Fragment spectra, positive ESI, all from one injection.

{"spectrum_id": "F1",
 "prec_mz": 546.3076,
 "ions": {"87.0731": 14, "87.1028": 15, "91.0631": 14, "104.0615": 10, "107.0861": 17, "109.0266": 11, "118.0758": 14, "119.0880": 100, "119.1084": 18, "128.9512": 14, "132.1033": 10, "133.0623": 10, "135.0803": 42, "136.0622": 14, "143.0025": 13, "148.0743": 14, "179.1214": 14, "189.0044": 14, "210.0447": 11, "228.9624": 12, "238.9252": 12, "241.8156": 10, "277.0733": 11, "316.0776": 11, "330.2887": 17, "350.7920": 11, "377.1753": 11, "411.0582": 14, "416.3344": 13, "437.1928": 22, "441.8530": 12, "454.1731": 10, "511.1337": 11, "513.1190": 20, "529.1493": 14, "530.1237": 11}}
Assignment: Small ions: 132.1033 C6H14NO2+, 107.0861 C8H11+. No formula scored well. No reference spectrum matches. Retention time: 369 s.

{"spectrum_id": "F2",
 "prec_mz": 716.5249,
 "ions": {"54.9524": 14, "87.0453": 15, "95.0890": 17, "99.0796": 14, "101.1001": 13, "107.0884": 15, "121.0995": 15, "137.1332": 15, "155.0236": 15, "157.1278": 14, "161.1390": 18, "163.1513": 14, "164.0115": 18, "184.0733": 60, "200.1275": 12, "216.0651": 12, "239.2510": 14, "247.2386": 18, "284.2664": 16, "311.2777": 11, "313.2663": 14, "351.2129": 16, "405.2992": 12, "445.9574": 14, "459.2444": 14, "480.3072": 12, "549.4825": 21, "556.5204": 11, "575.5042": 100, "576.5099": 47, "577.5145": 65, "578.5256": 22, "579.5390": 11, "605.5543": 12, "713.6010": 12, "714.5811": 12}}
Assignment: Ion formula probably C39H75NO8P+. Class: Glycerophospholipids. (p = 0.85). Retention time: 624 s.
Peak assignments: 87.0453 C4H7O2+ | 99.0796 C6H11O+ | 137.1332 C10H17+ | 164.0115 C4H7NO4P+ | 184.0733 C5H15NO4P+ | 200.1275 C10H18NO3+ | 216.0651 C12H10NO3+ | 351.2129 C27H27+ | 405.2992 C25H41O4+ | 480.3072 C23H47NO7P+ | 575.5042 C37H67O4+ | 579.5390 C37H71O4+

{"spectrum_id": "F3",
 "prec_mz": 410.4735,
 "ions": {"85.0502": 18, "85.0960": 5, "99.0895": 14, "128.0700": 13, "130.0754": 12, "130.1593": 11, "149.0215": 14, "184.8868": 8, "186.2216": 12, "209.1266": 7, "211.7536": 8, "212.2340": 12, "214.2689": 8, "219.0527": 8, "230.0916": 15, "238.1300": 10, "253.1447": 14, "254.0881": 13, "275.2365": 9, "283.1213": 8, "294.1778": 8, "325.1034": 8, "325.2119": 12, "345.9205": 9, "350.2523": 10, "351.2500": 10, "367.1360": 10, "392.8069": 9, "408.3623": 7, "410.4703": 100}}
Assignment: Ion formula probably C28H60N+. A better scan would help confirm this. Much of the strong signal is not assigned to this ion. Retention time: 673 s.

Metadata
Study organism: Homo sapiens
MS platform: maXis
Preparation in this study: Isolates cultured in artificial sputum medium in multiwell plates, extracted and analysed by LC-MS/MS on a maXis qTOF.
Medium: artificial sputum medium
Material: culture
Project: CF Strains ASM Media
Repository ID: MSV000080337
